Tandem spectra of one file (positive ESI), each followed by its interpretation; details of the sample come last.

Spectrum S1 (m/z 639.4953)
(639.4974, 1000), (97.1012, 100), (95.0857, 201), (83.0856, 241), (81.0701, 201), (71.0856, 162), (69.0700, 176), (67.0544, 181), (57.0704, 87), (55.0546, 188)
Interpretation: Ion formula probably C39H68NaO5+. Another ion of the same compound would help confirm this. Confidence 0.71. It comes off at 4.3 min.
Annotated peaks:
- 639.4974 C39H68NaO5+ precursor
- 97.1012 C7H13+
- 95.0857 C7H11+
- 83.0856 C6H11+
- 81.0701 C6H9+
- 71.0856 C5H11+
- 69.0700 C5H9+
- 67.0544 C5H7+
- 57.0704 C4H9+
- 55.0546 C4H7+

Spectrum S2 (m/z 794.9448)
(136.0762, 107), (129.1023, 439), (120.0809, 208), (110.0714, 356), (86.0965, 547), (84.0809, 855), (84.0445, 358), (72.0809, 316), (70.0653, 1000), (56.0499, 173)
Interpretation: Low-mass fragments fit 136.0762 C8H10NO+, 129.1023 C6H13N2O+, 120.0809 C8H10N+, 110.0714 C5H8N3+, 86.0965 C5H12N+, 84.0809 C5H10N+, 84.0445 C4H6NO+, 72.0809 C4H10N+, 70.0653 C4H8N+, 56.0499 C3H6N+. It comes off at 6.1 min.

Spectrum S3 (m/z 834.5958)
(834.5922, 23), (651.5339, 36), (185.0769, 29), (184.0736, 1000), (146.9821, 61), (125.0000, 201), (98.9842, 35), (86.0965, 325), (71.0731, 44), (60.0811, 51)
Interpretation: Low-mass fragments fit 86.0965 C5H12N+, 60.0811 C3H10N+. It comes off at 4.8 min.

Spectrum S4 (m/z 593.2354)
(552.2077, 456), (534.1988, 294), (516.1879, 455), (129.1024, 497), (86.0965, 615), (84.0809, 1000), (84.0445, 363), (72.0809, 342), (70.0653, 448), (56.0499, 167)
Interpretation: Low-mass fragments fit 129.1024 C6H13N2O+, 86.0965 C5H12N+, 84.0809 C5H10N+, 84.0445 C4H6NO+, 72.0809 C4H10N+, 70.0653 C4H8N+, 56.0499 C3H6N+. Ranked ion formulas (unconfirmed): C29H33N6O8+ (91% of fragment height). It comes off at 6.1 min.

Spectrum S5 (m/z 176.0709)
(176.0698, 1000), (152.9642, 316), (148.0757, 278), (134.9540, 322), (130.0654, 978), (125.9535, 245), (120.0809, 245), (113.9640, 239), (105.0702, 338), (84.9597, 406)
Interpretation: Composition C10H10NO2+; not identified further. It comes off at 6.0 min.

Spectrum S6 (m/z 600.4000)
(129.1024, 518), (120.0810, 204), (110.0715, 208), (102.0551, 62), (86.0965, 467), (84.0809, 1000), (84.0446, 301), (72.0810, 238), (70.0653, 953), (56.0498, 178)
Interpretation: Low-mass fragments fit 129.1024 C6H13N2O+, 120.0810 C8H10N+, 110.0715 C5H8N3+, 102.0551 C4H8NO2+, 86.0965 C5H12N+, 84.0809 C5H10N+, 84.0446 C4H6NO+, 72.0810 C4H10N+, 70.0653 C4H8N+, 56.0498 C3H6N+. Ranked ion formulas (unconfirmed): C34H54N3O6+ (98% of fragment height). It comes off at 6.1 min.

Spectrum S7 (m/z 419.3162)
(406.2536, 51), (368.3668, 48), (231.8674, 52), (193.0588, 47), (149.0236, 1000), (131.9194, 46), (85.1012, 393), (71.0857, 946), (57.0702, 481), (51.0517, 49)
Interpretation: Likely formula C26H42O4 ([M+H]+, ion C26H43O4+). Class: Benzene and substituted derivatives. Confidence 0.97. It comes off at 6.6 min.
Annotated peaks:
- 149.0236 C8H5O3+
- 85.1012 C6H13+
- 71.0857 C5H11+
- 57.0702 C4H9+
Possible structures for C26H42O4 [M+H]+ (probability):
- Diisononyl phthalate, CC(C)CCCCCCOC(=O)c1ccccc1C(=O)OCCCCCCC(C)C, p=0.30
- Bis(3,5,5-trimethylhexyl) phthalate, CC(CCOC(=O)c1ccccc1C(=O)OCCC(C)CC(C)(C)C)CC(C)(C)C, p=0.05
- bis(2,4-dimethylheptyl) benzene-1,2-dicarboxylate, CCCC(C)CC(C)COC(=O)c1ccccc1C(=O)OCC(C)CC(C)CCC, p=0.03
- not listed, p=0.62

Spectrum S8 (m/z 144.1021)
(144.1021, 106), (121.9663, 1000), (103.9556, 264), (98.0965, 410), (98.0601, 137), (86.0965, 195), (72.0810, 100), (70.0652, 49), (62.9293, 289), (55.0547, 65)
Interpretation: Composition C7H14NO2+; not identified further. Some main peaks are unassigned, so the spectrum may be mixed. It comes off at 5.1 min.

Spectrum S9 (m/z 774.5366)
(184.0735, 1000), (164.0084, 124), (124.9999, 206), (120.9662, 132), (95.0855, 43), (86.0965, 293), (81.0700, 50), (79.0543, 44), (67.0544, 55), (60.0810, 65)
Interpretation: Low-mass fragments fit 86.0965 C5H12N+, 67.0544 C5H7+, 60.0810 C3H10N+. It comes off at 5.5 min.

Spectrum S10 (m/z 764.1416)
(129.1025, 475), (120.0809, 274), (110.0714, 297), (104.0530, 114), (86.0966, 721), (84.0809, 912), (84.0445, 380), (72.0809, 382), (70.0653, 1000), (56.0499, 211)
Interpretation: Low-mass fragments fit 129.1025 C6H13N2O+, 120.0809 C8H10N+, 110.0714 C5H8N3+, 86.0966 C5H12N+, 84.0809 C5H10N+, 84.0445 C4H6NO+, 72.0809 C4H10N+, 70.0653 C4H8N+, 56.0499 C3H6N+. It comes off at 6.0 min.

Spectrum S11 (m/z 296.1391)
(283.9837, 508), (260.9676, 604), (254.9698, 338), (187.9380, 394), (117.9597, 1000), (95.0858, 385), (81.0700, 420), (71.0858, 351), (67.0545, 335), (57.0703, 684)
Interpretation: Low-mass fragments fit 95.0858 C7H11+, 81.0700 C6H9+, 71.0858 C5H11+, 67.0545 C5H7+, 57.0703 C4H9+. It comes off at 5.7 min.

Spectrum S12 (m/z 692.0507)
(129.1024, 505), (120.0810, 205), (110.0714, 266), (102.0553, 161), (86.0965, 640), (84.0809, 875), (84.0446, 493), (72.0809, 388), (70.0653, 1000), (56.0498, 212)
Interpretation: Low-mass fragments fit 129.1024 C6H13N2O+, 120.0810 C8H10N+, 110.0714 C5H8N3+, 102.0553 C4H8NO2+, 86.0965 C5H12N+, 84.0809 C5H10N+, 84.0446 C4H6NO+, 72.0809 C4H10N+, 70.0653 C4H8N+, 56.0498 C3H6N+. It comes off at 6.0 min.

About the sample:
Source: Mus musculus
Instrument: Q Exactive
Time: 12 days post infection
Health: Chagas disease
Treatment: Trypanosoma cruzi infection
Method: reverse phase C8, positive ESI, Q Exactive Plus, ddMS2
Setting: 7.5 cm from anus
Material: large intestine tissue
Title: Mice GIMap Large-Intestine Positive
